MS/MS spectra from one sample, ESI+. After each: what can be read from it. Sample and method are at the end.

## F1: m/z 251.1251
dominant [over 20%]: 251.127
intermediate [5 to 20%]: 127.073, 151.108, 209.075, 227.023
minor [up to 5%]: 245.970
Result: Ion formula probably C12H20NaO4+. It comes off at 117 s.

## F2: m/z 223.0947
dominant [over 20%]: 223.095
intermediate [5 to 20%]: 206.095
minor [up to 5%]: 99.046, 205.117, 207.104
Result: Ion formula probably C10H16NaO4+. A better scan would help confirm this. It comes off at 117 s.

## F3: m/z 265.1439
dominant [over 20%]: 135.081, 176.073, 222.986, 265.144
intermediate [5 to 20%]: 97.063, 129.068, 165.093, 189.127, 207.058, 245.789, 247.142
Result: The ion is C15H21O4+. A better scan would help confirm this. It comes off at 120 s.

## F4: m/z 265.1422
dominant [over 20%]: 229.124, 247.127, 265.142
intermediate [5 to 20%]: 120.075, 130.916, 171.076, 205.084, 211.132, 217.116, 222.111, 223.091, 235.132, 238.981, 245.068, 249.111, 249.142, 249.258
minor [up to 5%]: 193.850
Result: Ion formula probably C15H21O4+. It comes off at 122 s.

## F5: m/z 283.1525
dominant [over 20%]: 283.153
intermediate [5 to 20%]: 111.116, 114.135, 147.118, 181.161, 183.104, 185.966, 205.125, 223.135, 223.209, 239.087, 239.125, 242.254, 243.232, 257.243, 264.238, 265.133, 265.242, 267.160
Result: Ion formula probably C15H23O5+. A better scan would help confirm this. It comes off at 106 s.

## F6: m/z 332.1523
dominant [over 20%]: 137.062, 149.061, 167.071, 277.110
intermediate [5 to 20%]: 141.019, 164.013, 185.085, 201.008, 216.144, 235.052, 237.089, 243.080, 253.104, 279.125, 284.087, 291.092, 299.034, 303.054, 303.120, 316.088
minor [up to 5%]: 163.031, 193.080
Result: Ion formula probably C15H26NO5S+. A better scan would help confirm this. It comes off at 124 s.

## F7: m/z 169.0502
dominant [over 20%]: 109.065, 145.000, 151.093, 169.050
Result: Ion formula probably C8H9O4+. A better scan would help confirm this. It comes off at 109 s.

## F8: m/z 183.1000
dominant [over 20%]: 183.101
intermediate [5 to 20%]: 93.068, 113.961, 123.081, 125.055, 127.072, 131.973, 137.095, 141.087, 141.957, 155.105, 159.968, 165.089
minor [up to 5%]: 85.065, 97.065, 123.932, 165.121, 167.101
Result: The ion is C10H15O3+. A better scan would help confirm this. It comes off at 117 s.

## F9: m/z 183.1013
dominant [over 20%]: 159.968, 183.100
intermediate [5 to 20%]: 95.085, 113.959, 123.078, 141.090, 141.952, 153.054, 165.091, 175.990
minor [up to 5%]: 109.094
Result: Ion formula probably C10H15O3+. It comes off at 124 s.

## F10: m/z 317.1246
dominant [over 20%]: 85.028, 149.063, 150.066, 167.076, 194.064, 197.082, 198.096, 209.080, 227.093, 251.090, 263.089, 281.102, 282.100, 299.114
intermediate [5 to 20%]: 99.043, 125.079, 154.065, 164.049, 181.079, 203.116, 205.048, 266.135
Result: Ion formula probably C14H21O8+. A better scan would help confirm this. It comes off at 127 s.

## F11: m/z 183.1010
dominant [over 20%]: 165.092 [C10H13O2+ loss of H2O], 183.101 [C10H15O3+ (precursor)]
intermediate [5 to 20%]: 93.073, 97.063 [C6H9O+ loss of C4H6O2], 97.968, 99.044 [C5H7O2+ loss of C5H8O], 137.098, 166.086, 166.100
minor [up to 5%]: 95.084 [C7H11+ loss of C3H4O3], 96.084, 101.059 [C5H9O2+ loss of C5H6O], 108.036, 121.101 [C9H13+ loss of CH2O3], 123.049, 124.084, 125.062, 147.082, 151.050, 158.977, 160.970, 177.982
Result: C10H15O3+; most likely C10H14O3 as [M+H]+. No structure assigned. (p = 0.83). It comes off at 118 s.

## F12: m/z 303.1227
dominant [over 20%]: 137.060 [C8H9O2+]
intermediate [5 to 20%]: 94.038, 105.070 [C8H9+], 138.063, 173.115, 179.037, 209.062, 229.044, 236.002, 270.097, 271.100, 273.120, 285.106
minor [up to 5%]: 172.067, 241.157, 284.113
Result: C17H19O5+; most likely C17H18O5 as [M+H]+. No structure assigned. A better scan would help confirm this. (p = 0.77). It comes off at 123 s.

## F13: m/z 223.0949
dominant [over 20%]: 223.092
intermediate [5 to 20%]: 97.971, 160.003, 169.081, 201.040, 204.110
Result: Ion formula probably C10H16NaO4+. A better scan would help confirm this. It comes off at 121 s.

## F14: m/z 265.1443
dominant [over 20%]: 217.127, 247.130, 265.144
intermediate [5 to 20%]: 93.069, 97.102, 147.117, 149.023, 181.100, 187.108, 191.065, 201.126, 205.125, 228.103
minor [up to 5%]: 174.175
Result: Ion formula probably C15H21O4+. It comes off at 123 s.

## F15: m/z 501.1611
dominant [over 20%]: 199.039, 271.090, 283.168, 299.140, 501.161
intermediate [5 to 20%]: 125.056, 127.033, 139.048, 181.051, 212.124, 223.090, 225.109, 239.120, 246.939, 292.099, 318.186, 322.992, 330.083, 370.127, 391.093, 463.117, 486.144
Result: Ion formula probably C20H30NaO13+. This ion alone may not settle the call. It comes off at 110 s.

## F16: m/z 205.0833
dominant [over 20%]: 205.084 [C10H14NaO3+ (precursor)]
intermediate [5 to 20%]: 109.065 [C7H9O+ loss of C3H5NaO2], 111.044 [C6H7O2+ loss of C4H7NaO], 125.159, 147.036
Result: C10H14NaO3+; most likely C10H14O3 as [M+Na]+. No structure assigned. (p = 0.74). It comes off at 112 s.
Candidates for C10H14O3 [M+Na]+, with the chance of each: Hagemann's ester, CCOC(=O)C1CCC(=O)C=C1C: 0.09 | ethyl 6-methyl-2-oxocyclohex-3-ene-1-carboxylate, CCOC(=O)C1C(=O)C=CCC1C: 0.03 | none of these: 0.88

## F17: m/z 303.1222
dominant [over 20%]: 137.061 [C8H9O2+]
intermediate [5 to 20%]: 97.061, 107.070 [C4H11O3+], 167.072, 191.141, 241.089, 246.977, 258.086, 273.108, 279.904, 284.021, 284.189, 285.112 [C17H17O4+ loss of H2O], 291.033, 301.169
Result: C17H19O5+; most likely C17H18O5 as [M+H]+. No structure assigned. (p = 0.74). It comes off at 115 s.

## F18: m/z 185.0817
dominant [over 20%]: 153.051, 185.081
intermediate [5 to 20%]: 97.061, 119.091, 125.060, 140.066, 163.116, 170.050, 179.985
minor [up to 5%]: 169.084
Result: The ion is C9H13O4+. A better scan would help confirm this. It comes off at 125 s.

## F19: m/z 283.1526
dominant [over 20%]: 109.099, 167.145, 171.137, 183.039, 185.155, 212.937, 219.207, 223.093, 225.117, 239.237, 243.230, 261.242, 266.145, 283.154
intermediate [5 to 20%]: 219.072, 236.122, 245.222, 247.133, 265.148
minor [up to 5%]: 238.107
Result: Ion formula probably C15H23O5+. A better scan would help confirm this. Some main peaks are unassigned, so the spectrum may be mixed. It comes off at 111 s.

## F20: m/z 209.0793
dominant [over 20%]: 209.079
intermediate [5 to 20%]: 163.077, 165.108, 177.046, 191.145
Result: Ion formula probably C11H13O4+. A better scan would help confirm this. It comes off at 123 s.

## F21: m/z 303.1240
dominant [over 20%]: 137.059 [C8H9O2+]
intermediate [5 to 20%]: 107.049 [C7H7O+], 167.979, 169.065 [C12H9O+], 170.053, 171.106, 211.074 [C14H11O2+ loss of C3H8O3], 237.045, 245.046, 257.177, 258.173, 258.995, 259.030, 265.063, 285.160, 286.130
minor [up to 5%]: 267.153
Result: Ion formula probably C17H19O5+. A better scan would help confirm this. (p = 0.76). It comes off at 112 s.

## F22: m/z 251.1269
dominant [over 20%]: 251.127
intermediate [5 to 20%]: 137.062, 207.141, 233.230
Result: Ion formula probably C12H20NaO4+. A better scan would help confirm this. It comes off at 113 s.

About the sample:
MS platform: maXis
Run type: blank
Title: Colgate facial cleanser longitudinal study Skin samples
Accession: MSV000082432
